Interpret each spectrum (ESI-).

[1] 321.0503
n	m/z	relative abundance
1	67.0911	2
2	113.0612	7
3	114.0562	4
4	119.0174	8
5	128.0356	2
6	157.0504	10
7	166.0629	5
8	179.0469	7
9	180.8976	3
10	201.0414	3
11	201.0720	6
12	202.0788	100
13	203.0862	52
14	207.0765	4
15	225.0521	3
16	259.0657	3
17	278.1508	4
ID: By mass alone: 157.0504 C7H9O4-, 113.0612 C6H9O2-. No confident formula. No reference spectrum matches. Elutes at 3.9 min. Energy setting: 30.

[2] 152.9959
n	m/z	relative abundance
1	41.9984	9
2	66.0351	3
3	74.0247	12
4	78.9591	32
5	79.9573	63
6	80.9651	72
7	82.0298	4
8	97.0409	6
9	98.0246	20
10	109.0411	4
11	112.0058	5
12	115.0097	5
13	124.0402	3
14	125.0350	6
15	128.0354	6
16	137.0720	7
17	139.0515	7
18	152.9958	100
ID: Best ion formula, uncertain: C3H6O5P-. This ion alone may not settle the call. Some main peaks are unassigned, so the spectrum may be mixed. The spectrum may be mixed. Elutes at 3.9 min. Energy setting: 30.

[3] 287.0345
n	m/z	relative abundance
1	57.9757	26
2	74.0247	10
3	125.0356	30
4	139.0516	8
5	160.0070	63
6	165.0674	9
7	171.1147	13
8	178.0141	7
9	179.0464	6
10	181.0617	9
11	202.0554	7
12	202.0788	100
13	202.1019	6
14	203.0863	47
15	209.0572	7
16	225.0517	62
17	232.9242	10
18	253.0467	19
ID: C10H11N2O6S-; most likely C10H12N2O6S as [M-H]-. No structure assigned. Elutes at 3.9 min. Energy setting: 30.
Peak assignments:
253.0467 = C10H9N2O6-
225.0517 = C9H9N2O5-
209.0572 = C9H9N2O4-
181.0617 = C8H9N2O3-
179.0464 = C8H7N2O3-
165.0674 = C8H9N2O2-
160.0070 = C5H6NO3S-
139.0516 = C6H7N2O2-
125.0356 = C5H5N2O2-
74.0247 = C2H4NO2-
57.9757 = CNS-

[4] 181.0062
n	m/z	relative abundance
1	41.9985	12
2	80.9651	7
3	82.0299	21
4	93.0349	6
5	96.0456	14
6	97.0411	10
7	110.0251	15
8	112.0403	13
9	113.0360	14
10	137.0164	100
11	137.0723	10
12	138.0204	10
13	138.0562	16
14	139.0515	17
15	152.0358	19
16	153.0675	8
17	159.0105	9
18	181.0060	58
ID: C9H6ClO2-; most likely C9H7ClO2 as [M-H]-. No structure assigned. Elutes at 3.9 min. Energy setting: 30.

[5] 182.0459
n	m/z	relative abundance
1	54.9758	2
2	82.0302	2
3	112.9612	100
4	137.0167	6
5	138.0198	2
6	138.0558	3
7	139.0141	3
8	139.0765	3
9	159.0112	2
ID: Best ion formula, uncertain: C8H8NO4-. This ion alone may not settle the call. Some main peaks are unassigned, so the spectrum may be mixed. The spectrum may be mixed. Elutes at 3.9 min. Energy setting: 30.

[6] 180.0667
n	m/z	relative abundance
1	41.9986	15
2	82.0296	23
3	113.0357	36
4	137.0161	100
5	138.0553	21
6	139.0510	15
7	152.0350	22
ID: Best ion formula, uncertain: C9H10NO3-. This ion alone may not settle the call. Some main peaks are unassigned, so the spectrum may be mixed. Elutes at 3.9 min. Energy setting: 30.

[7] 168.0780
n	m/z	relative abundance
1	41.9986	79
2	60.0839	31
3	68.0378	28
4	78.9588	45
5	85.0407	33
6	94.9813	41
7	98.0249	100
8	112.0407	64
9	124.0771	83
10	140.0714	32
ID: C7H10N3O2-; most likely C7H11N3O2 as [M-H]-. No structure assigned. The spectrum may be mixed. Elutes at 3.8 min. Energy setting: 30.
Peak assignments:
112.0407 = C5H6NO2-
98.0249 = C4H4NO2-
85.0407 = C3H5N2O-
41.9986 = CNO-

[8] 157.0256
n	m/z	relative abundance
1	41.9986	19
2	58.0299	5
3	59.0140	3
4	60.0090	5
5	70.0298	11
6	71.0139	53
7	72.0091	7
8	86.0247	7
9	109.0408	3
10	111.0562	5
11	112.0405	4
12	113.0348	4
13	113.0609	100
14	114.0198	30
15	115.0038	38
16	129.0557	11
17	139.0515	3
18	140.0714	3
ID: By mass alone: 115.0038 C4H3O4-, 114.0198 C4H4NO3-, 86.0247 C3H4NO2-, 72.0091 C2H2NO2-, 71.0139 C3H3O2-, 70.0298 C3H4NO-. No confident formula. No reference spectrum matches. The spectrum may be mixed. Elutes at 3.9 min. Energy setting: 30.

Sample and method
Mass spectrometer: Thermo Orbitrap Exploris 120
Run type: pooled QC
Run details: material: Tumor cells; chromatography: HILIC; ACQUITY UPLC BEH Amide (150 x 2.1 mm, 1.7 μm)
Dataset: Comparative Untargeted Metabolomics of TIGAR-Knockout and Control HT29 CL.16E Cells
